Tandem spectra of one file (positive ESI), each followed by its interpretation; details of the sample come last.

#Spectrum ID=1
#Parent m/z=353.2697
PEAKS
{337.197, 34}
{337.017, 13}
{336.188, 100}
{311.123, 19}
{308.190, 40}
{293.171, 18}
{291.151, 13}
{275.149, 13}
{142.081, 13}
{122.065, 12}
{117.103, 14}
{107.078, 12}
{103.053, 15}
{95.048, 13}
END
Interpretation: Ion formula probably C21H37O4+. Another ion of the same compound would help confirm this. Much of the strong signal is not assigned to this ion. Observed at 1566 s.

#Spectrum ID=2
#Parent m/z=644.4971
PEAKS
{644.496, 100} = precursor
{642.505, 3}
{631.440, 7}
{629.482, 4}
{628.469, 25}
{627.464, 69} = C32H67O11+
{540.475, 3}
{539.411, 3} = C28H59O9+
{459.282, 11} = C20H43O11+
{309.184, 5} = C21H25O2+
{302.273, 3}
{301.274, 13} = C18H37O3+
{133.083, 4}
{109.100, 2}
END
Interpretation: Ion C32H70NO11+, likely [M+NH4]+ of C32H66O11; structure open. Confidence 0.74. Observed at 1612 s.
Possible structures for C32H66O11 [M+NH4]+ (probability): CCCCCCCCCCCCOCCOCCOCCOCCOCCOCCOCCOCCOCCOCCO, p=49% | something else, p=51%

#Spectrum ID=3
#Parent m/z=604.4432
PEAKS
{604.439, 100} = precursor
{602.504, 15}
{589.422, 6}
{588.416, 36}
{587.414, 72} = C32H59O9+
{584.501, 9}
{569.400, 11} = C32H57O8+
{529.366, 8} = C29H53O8+
{447.259, 15} = C22H39O9+
{443.265, 11}
{335.255, 16}
{305.247, 9} = C20H33O2+
{291.230, 28} = C19H31O2+
{273.221, 5} = C19H29O+
END
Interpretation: Ion C32H62NO9+, likely [M+NH4]+ of C32H58O9; structure open. Confidence 0.86. Observed at 1601 s.

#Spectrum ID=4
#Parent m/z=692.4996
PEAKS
{692.491, 100} = precursor
{690.453, 3}
{676.467, 19} = C35H66NO11+
{675.468, 31} = C36H67O11+
{657.454, 5} = C36H65O10+
{632.431, 2} = C33H62NO10+
{535.328, 2}
{349.275, 4}
{309.190, 3} = C14H29O7+
{306.242, 3} = C19H32NO2+
{305.247, 5} = C20H33O2+
{291.236, 2}
{261.222, 4} = C18H29O+
{133.086, 3} = C6H13O3+
END
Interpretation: Ion formula probably C36H70NO11+. Confidence 0.79. Observed at 1581 s.

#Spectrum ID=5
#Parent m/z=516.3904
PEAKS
{516.387, 16} = precursor
{500.362, 24}
{499.361, 99} = C28H51O7+
{373.226, 15}
{360.207, 19}
{359.208, 100} = C18H31O7+
{355.212, 20}
{335.257, 44}
{315.180, 11} = C16H27O6+
{305.244, 30}
{291.234, 53}
{277.216, 11} = C18H29O2+
{121.063, 21} = C8H9O+
{105.067, 13}
END
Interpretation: Ion C28H54NO7+, likely [M+NH4]+ of C28H50O7; structure open. Confidence 0.82. Observed at 1617 s.
Possible structures for C28H50O7 [M+NH4]+ (probability): CCCCCCCCCCc1ccc(OCCOCCOCCOCCOCCOCCO)cc1, p=18% | something else, p=82%

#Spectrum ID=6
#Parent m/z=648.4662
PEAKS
{648.461, 100} = precursor
{646.530, 6}
{645.506, 5}
{633.445, 4}
{632.449, 18}
{631.604, 4}
{631.439, 49} = C34H63O10+
{628.522, 7}
{491.280, 6} = C24H43O10+
{446.215, 4}
{349.272, 5} = C22H37O3+
{331.260, 4} = C22H35O2+
{305.241, 14}
{261.215, 6}
END
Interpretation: Ion C34H66NO10+, likely [M+NH4]+ of C34H62O10; structure open. This scan alone may not settle the call. Confidence 0.74. Observed at 1583 s.
Possible structures for C34H62O10 [M+NH4]+ (probability): CCCCCCCCCCc1ccc(OCCOCCOCCOCCOCCOCCOCCOCCOCCO)cc1 (in silico), p=13% | CCC(C)(C)c1ccc(OCCOCCOCCOCCOCCOCCOCCOCCOCCO)c(C(C)(C)CC)c1, p=6% | something else, p=81%

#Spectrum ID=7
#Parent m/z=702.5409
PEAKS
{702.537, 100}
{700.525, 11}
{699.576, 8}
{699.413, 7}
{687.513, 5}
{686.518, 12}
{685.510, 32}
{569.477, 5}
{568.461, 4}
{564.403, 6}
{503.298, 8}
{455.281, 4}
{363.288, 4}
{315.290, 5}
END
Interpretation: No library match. Ranked ion formulas (unconfirmed): C39H77NO7P+ (85% of fragment height). Mass differences fit NH3 to 685.510. Observed at 1600 s.

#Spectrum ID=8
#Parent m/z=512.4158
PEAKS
{510.547, 10}
{497.398, 6}
{496.391, 29}
{495.390, 100} = C26H55O8+
{451.370, 6}
{407.335, 11} = C22H47O6+
{345.303, 4}
{328.214, 12}
{327.202, 44} = C14H31O8+
{309.194, 5}
{301.268, 16}
{283.176, 11} = C12H27O7+
{133.084, 17} = C6H13O3+
{117.090, 5} = C6H13O2+
END
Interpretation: [M+NH4]+ of C26H54O8; a weak lead is Dodecylheptaglycol, CCCCCCCCCCCCOCCOCCOCCOCCOCCOCCOCCO or something close to it. Confidence 0.57. Observed at 1631 s.
Possible structures for C26H54O8 [M+NH4]+ (probability): Dodecylheptaglycol, CCCCCCCCCCCCOCCOCCOCCOCCOCCOCCOCCO, p=57% | something else, p=43%

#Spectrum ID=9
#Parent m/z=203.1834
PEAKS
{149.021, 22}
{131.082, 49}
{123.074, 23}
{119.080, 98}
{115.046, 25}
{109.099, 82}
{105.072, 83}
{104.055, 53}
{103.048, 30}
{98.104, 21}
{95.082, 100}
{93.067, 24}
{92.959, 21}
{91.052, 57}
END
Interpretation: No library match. No formula scored well. Observed at 1561 s.

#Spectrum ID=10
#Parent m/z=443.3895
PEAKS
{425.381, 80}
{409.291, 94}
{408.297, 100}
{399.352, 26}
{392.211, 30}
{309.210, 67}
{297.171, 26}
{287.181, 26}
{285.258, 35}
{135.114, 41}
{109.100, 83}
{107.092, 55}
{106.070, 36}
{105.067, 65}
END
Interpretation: Ion formula probably C30H51O2+. Much of the strong signal is not assigned to this ion. Observed at 1612 s.

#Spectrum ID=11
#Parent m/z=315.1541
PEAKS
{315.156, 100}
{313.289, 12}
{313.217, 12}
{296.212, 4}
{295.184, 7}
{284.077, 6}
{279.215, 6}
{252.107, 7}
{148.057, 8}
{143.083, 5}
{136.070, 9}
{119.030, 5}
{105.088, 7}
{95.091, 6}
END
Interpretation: Ion formula probably C17H24NaO4+. Another ion of the same compound would help confirm this. Observed at 1576 s.

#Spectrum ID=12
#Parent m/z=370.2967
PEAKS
{368.426, 21}
{354.244, 15}
{291.225, 10}
{227.124, 8}
{133.084, 22}
{132.046, 6}
{122.067, 16}
{121.064, 100} = C8H9O+
{120.042, 8}
{107.084, 14} = C8H11+
{105.068, 15} = C8H9+
{103.050, 25}
{93.066, 18}
{91.049, 16}
END
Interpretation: Ion C21H40NO4+, likely [M+NH4]+ of C21H36O4; structure open. Confidence 0.80. Observed at 1563 s.
Possible structures for C21H36O4 [M+NH4]+ (probability): CCCCCCC(C)(C)c1ccc(OCCOCCOCCO)cc1, p=16% | something else, p=84%

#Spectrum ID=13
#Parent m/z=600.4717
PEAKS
{600.469, 90} = precursor
{598.517, 25}
{587.409, 15}
{585.466, 14}
{584.447, 28}
{583.443, 100} = C30H63O10+
{539.418, 9} = C28H59O9+
{447.256, 11}
{416.251, 7} = C17H38NO10+
{415.254, 21} = C18H39O10+
{371.216, 7}
{327.202, 7} = C14H31O8+
{309.198, 6}
{301.274, 18} = C18H37O3+
END
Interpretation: [M+NH4]+ of C30H62O10; a weak lead is Polidocanol, CCCCCCCCCCCCOCCOCCOCCOCCOCCOCCOCCOCCOCCO or something close to it. Confidence 0.70. Observed at 1617 s.
Possible structures for C30H62O10 [M+NH4]+ (probability): Polidocanol, CCCCCCCCCCCCOCCOCCOCCOCCOCCOCCOCCOCCOCCO, p=70% | something else, p=30%

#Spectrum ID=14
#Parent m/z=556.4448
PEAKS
{556.443, 33} = precursor
{543.380, 7}
{541.415, 5}
{540.418, 28}
{539.414, 100} = C28H59O9+
{495.380, 7}
{451.361, 4} = C24H51O7+
{407.338, 4}
{371.228, 31} = C16H35O9+
{327.197, 7} = C14H31O8+
{309.190, 4}
{302.276, 6}
{301.272, 20} = C18H37O3+
{133.085, 13} = C6H13O3+
END
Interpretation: [M+NH4]+ of C28H58O9; a weak lead is Octaethylene glycol monododecyl ether, CCCCCCCCCCCCOCCOCCOCCOCCOCCOCCOCCOCCO or something close to it. Class: Organooxygen compounds. Confidence 0.68. Observed at 1626 s.
Possible structures for C28H58O9 [M+NH4]+ (probability): Octaethylene glycol monododecyl ether, CCCCCCCCCCCCOCCOCCOCCOCCOCCOCCOCCOCCO, p=68% | something else, p=32%

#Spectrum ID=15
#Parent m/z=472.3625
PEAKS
{456.332, 14} = C25H46NO6+
{455.333, 49} = C26H47O6+
{329.198, 22}
{316.181, 18}
{315.179, 100} = C16H27O6+
{311.187, 31}
{292.238, 14}
{291.229, 100}
{271.161, 9}
{133.081, 11}
{121.064, 22} = C8H9O+
{119.082, 13}
{105.067, 12}
{91.053, 11} = C7H7+
END
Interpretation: Ion C26H50NO6+, likely [M+NH4]+ of C26H46O6; structure open. Confidence 0.76. Observed at 1624 s.

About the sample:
Sample origin: Streptomyces
Mass spectrometer: micrOTOF-Q II
Material: bacterial culture extract
Setting: deep sea
Insecticidal activity class: C
Extract: ethyl acetate
Method: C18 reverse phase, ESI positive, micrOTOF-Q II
Medium: A1 liquid medium
Project: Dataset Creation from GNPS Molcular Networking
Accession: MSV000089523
